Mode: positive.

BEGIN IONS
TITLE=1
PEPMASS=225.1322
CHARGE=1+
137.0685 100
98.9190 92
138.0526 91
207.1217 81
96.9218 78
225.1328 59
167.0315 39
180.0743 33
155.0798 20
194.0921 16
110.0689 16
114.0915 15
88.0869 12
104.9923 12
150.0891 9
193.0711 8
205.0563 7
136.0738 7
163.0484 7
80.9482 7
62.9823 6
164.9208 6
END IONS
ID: Tentatively N,N-dimethylarginine, [H]N=C(NCCCC(N)C(=O)O)N(C)C (C8H18N4O2, [M+Na]+). RT = 0.3 min.
Peak assignments: 225.1328: precursor; 207.1217: C8H16N4NaO+ (H2O lost); 180.0743: C6H11N3NaO2+ (C2H7N lost); 155.0798: C5H12N2NaO2+ (C3H6N2 lost); 150.0891: C7H13NNaO+ (CH5N3O lost); 138.0526: C5H9NNaO2+ (C3H9N3 lost); 137.0685: C5H10N2NaO+ (C3H8N2O lost); 136.0738: C6H11NNaO+ (C2H7N3O lost); 114.0915: C6H12NO+; 110.0689: C3H9N3Na+; 88.0869: C3H10N3+
Candidates for C8H18N4O2 [M+Na]+, with the chance of each: N,N-dimethylarginine, [H]N=C(NCCCC(N)C(=O)O)N(C)C, p=0.58; Symmetric dimethylarginine, CN=C(NC)NCCCC(N)C(=O)O, p=0.22; none of these, p=0.20

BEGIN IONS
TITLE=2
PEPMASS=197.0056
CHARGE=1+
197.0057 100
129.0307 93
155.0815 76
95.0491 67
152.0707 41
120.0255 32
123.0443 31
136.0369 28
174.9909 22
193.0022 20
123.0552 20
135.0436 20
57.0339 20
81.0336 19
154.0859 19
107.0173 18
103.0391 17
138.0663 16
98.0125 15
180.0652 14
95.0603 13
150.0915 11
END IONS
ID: Ion formula C6H6NaO6+; adduct and structure open. This ion alone may not settle the call. Much of the strong signal is not assigned to this ion. RT = 0.4 min

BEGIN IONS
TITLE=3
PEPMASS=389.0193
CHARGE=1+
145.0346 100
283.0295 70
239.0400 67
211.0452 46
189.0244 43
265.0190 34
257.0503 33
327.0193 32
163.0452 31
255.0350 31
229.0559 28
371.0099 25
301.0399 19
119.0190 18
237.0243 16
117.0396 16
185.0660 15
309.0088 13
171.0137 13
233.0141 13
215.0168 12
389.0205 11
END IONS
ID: Precursor loses H2O to 371.0099. No formula scored well. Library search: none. RT = 0.4 min

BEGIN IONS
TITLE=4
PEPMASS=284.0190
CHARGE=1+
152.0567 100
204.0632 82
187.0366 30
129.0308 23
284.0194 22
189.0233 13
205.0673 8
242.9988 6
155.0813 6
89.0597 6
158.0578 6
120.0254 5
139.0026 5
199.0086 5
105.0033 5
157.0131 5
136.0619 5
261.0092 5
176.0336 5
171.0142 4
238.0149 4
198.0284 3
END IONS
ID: Ion formula C9H11NNaO6S+; adduct and structure open. Class: Carboxylic acids and derivatives. This ion alone may not settle the call. RT = 0.4 min.
Peak assignments: 284.0194: precursor; 204.0632: C9H11NNaO3+ (SO3 lost); 187.0366: C9H8NaO3+ (H3NO3S lost); 176.0336: C9H6NO3+; 158.0578: C8H9NNaO+; 157.0131: C6H5O5+; 129.0308: C7H6NaO+; 89.0597: C4H9O2+

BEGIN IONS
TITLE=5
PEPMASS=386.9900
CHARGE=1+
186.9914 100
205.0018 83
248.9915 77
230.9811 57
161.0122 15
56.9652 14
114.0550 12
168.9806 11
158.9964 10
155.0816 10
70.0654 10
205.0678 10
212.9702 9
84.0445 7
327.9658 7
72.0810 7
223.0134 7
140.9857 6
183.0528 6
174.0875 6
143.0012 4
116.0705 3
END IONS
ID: Reads as metal adduct ion. RT = 0.4 min

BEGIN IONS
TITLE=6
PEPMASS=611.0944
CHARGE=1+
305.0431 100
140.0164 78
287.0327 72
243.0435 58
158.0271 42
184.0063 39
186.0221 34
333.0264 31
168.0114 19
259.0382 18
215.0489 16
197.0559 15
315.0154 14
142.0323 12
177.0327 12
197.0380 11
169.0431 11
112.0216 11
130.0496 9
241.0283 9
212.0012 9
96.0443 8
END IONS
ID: Fragments with one fitting formula: 130.0496 C5H8NO3+. No formula scored well. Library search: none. RT = 0.5 min

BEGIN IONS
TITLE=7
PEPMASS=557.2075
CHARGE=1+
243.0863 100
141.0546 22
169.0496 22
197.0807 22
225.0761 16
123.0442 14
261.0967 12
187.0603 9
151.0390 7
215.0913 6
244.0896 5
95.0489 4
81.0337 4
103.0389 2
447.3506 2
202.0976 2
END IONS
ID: Ion formula probably C22H37O16+. This ion alone may not settle the call. RT = 0.5 min.
Peak assignments: 261.0967: C11H17O7+; 243.0863: C11H15O6+; 225.0761: C11H13O5+; 215.0913: C10H15O5+; 197.0807: C10H13O4+; 187.0603: C8H11O5+; 169.0496: C8H9O4+; 151.0390: C8H7O3+; 141.0546: C7H9O3+; 123.0442: C7H7O2+

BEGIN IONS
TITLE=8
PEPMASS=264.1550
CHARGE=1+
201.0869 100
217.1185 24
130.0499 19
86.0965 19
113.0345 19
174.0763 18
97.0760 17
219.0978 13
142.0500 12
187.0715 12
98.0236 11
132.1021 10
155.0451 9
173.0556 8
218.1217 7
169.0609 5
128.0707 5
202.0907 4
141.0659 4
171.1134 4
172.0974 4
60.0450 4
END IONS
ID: Ion formula probably C10H22N3O5+. RT = 0.6 min.
Peak assignments: 219.0978: C8H15N2O5+ (C2H7N lost); 217.1185: C9H17N2O4+ (CH5NO lost); 201.0869: C8H13N2O4+ (C2H9NO lost); 187.0715: C7H11N2O4+ (C3H11NO lost); 174.0763: C7H12NO4+ (C3H10N2O lost); 172.0974: C8H14NO3+ (C2H8N2O2 lost); 171.1134: C8H15N2O2+ (C2H7NO3 lost); 169.0609: C7H9N2O3+ (C3H13NO2 lost); 142.0500: C6H8NO3+; 141.0659: C6H9N2O2+; 132.1021: C6H14NO2+; 130.0499: C5H8NO3+; 128.0707: C6H10NO2+; 113.0345: C4H5N2O2+; 98.0236: C4H4NO2+; 97.0760: C5H9N2+; 86.0965: C5H12N+

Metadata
Source given for the study: environmental samples
Instrument: Q Exactive
Study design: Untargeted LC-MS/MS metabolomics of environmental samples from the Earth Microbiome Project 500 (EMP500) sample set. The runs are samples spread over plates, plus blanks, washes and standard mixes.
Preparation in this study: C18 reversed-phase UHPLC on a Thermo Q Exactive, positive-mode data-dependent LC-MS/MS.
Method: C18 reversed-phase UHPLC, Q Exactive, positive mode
Project: EMP 500 Metabolomics
Tags: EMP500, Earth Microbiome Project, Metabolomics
